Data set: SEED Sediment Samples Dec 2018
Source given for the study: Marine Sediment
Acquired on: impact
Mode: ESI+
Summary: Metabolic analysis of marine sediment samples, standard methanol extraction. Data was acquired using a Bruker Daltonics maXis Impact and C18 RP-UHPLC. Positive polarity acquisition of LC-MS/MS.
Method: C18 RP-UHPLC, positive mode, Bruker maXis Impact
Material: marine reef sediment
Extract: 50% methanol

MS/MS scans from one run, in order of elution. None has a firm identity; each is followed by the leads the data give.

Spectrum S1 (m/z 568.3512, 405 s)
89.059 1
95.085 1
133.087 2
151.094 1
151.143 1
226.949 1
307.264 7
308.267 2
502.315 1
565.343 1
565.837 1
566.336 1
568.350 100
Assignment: Fragments with one fitting formula: 95.085 C7H11+, 89.059 C4H9O2+. No confident formula. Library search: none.

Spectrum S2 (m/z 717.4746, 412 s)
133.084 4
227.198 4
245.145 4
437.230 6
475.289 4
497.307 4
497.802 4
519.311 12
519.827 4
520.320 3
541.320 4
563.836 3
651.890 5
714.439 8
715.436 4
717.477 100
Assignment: Tentative composition C44H66N2O4P+. A better scan would help confirm this.

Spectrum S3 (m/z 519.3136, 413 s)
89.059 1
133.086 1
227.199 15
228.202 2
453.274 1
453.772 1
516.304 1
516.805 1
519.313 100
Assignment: Candidate ion formulas, none certain: C30H47O5S+ (score 0.13, explains 51%). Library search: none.

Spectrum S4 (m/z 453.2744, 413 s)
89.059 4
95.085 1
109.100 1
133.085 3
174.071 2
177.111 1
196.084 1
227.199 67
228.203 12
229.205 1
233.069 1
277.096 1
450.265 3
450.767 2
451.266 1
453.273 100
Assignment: [M+H]+ of C27H36N2O4; best candidate, uncertain: Repaglinide, CCOc1cc(CC(=O)NC(CC(C)C)c2ccccc2N2CCCCC2)ccc1C(=O)O. A better scan would help confirm this. Estimated probability 0.56.
Ranked candidates for C27H36N2O4 [M+H]+: Repaglinide, CCOc1cc(CC(=O)NC(CC(C)C)c2ccccc2N2CCCCC2)ccc1C(=O)O (56%) | something else (44%)
Peaks: m/z 227.199 C14H27O2+

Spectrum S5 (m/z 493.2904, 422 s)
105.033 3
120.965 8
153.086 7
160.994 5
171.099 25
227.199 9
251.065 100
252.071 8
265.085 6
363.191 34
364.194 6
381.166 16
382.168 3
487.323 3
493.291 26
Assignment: Ion C22H47NaO8P+, likely [M+Na]+ of C22H47O8P; structure open. Estimated probability 0.82.
Peaks: m/z 171.099 C7H16NaO3+ | m/z 251.065 C7H17NaO6P+ | m/z 363.191 C15H33NaO6P+ | m/z 381.166 C14H31NaO8P+ | m/z 493.291 C22H47NaO8P+ precursor

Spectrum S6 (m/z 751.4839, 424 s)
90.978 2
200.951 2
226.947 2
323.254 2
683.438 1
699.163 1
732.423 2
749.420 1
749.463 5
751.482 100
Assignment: Tentative composition C36H72NaO14+. A better scan would help confirm this.

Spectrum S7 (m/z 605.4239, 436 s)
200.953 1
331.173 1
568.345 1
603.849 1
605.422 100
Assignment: Tentative composition C30H62NaO10+. Another ion of the same compound would help confirm this.

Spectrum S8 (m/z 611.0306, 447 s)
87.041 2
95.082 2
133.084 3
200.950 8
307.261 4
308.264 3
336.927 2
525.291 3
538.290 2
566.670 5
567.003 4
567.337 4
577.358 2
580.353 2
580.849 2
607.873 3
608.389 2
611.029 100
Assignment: Likely inorganic or metal-containing ion. A better scan would help confirm this. Estimated probability 0.78.

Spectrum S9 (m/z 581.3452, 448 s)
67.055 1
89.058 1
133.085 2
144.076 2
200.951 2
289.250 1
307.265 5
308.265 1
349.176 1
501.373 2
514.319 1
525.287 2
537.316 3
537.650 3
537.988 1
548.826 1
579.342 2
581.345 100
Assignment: Tentative composition C33H50NaO7+. A better scan would help confirm this.

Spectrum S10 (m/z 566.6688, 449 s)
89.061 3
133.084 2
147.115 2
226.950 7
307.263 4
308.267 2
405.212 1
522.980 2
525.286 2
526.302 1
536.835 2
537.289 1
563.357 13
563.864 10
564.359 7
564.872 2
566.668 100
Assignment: Likely inorganic or metal-containing ion. A better scan would help confirm this. Estimated probability 0.77.

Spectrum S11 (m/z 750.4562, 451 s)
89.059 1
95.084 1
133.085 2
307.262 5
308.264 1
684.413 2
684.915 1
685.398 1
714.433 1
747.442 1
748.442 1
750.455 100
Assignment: Mass differences fit 2 H2O to 714.433. Fragments with one fitting formula: 89.059 C4H9O2+. No confident formula. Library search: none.

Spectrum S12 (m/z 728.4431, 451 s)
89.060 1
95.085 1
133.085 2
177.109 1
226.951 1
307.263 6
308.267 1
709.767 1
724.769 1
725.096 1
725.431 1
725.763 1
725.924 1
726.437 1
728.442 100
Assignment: Fragments with one fitting formula: 95.085 C7H11+, 89.060 C4H9O2+. No confident formula. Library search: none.

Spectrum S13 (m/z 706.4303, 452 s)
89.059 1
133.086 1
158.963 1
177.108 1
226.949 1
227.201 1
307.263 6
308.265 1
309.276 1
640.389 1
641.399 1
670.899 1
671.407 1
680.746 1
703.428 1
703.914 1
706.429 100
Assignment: Fragments with one fitting formula: 133.086 C6H13O3+, 89.059 C4H9O2+. No confident formula. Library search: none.

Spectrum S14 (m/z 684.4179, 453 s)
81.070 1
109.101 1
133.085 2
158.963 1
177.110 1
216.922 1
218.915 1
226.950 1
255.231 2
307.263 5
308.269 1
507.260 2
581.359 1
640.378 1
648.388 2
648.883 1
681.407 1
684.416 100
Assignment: Fragments with one fitting formula: 133.085 C6H13O3+, 109.101 C8H13+, 81.070 C6H9+. No confident formula. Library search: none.

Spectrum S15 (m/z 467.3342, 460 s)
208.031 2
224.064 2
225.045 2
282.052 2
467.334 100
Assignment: Likely siloxane background ion. A better scan would help confirm this. Estimated probability 0.93.

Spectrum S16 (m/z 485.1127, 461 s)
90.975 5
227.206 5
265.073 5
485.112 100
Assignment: Tentative composition C23H21F3N2NaO3S+. Another ion of the same compound would help confirm this. Estimated probability 0.90.
Peaks: m/z 265.073 C17H10N2Na+ | m/z 485.112 C23H21F3N2NaO3S+ precursor

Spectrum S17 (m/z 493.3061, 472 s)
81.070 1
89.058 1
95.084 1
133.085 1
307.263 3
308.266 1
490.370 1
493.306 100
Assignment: Tentative composition C30H41N2O4+. A better scan would help confirm this. Estimated probability 0.70.
Peaks: m/z 81.070 C6H9+ | m/z 307.263 C20H35O2+ | m/z 493.306 C30H41N2O4+ precursor

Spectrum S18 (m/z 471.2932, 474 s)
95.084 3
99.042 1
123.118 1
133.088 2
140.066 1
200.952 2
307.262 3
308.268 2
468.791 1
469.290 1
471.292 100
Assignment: Tentative composition C25H43O8+. A better scan would help confirm this.

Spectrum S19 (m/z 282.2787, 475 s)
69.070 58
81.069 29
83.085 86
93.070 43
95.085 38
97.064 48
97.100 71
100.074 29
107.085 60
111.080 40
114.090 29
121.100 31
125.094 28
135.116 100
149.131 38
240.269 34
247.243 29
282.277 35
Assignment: Tentatively the lipid FA 18:1 amide (C18H35NO, [M+H]+). Estimated probability 0.51.
Peaks: m/z 69.070 C5H9+ | m/z 81.069 C6H9+ | m/z 83.085 C6H11+ | m/z 93.070 C7H9+ | m/z 95.085 C7H11+ | m/z 97.064 C6H9O+ | m/z 97.100 C7H13+ | m/z 107.085 C8H11+ | m/z 111.080 C7H11O+ | m/z 135.116 C10H15+ | m/z 149.131 C11H17+ | m/z 240.269 C16H34N+ (loss of C2H2O) | m/z 282.277 C18H36NO+ precursor

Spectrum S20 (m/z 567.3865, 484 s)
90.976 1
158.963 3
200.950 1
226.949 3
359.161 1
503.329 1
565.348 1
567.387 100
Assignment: Tentative composition C30H56NaO8+. A better scan would help confirm this.

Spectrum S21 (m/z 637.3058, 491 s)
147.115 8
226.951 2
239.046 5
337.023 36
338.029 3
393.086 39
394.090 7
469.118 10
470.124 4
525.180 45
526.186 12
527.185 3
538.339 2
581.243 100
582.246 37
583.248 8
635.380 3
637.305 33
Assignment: Tentative composition C33H51O8P2+. Estimated probability 0.58.
Ranked candidates for C33H50O8P2 [M+H]+: CC(C)(C)c1ccc(OP2(=O)OCC3(CO2)COP(=O)(Oc2ccc(C(C)(C)C)cc2C(C)(C)C)OC3)c(C(C)(C)C)c1 (47%) | something else (53%)
Peaks: m/z 239.046 C11H12O4P+ | m/z 337.023 C11H15O8P2+ | m/z 393.086 C15H23O8P2+ | m/z 469.118 C21H27O8P2+ | m/z 525.180 C25H35O8P2+ | m/z 581.243 C29H43O8P2+ (loss of C4H8) | m/z 637.305 C33H51O8P2+ precursor

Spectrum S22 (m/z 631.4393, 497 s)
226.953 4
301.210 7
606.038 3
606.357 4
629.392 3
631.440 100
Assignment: Tentative composition C32H64NaO10+. Another ion of the same compound would help confirm this.

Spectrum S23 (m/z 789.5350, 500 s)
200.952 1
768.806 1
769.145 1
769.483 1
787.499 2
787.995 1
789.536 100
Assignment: Tentative composition C40H78NaO13+. Another ion of the same compound would help confirm this.

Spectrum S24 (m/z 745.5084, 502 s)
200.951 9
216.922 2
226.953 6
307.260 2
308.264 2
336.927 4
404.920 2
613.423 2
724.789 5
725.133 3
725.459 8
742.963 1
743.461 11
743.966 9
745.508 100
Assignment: Tentative composition C38H74NaO12+. Another ion of the same compound would help confirm this.

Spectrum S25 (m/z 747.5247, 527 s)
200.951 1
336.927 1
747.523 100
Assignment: Tentative composition C38H76NaO12+. A better scan would help confirm this. Estimated probability 0.66.
Ranked candidates for C38H76O12 [M+Na]+: CCCCCCCCCCCCCCCCCC(=O)OCCOCCOCCOCCOCCOCCOCCOCCOCCOCCO (26%) | something else (74%)
Peaks: m/z 200.951 C2HO11+ | m/z 747.523 C38H76NaO12+ precursor
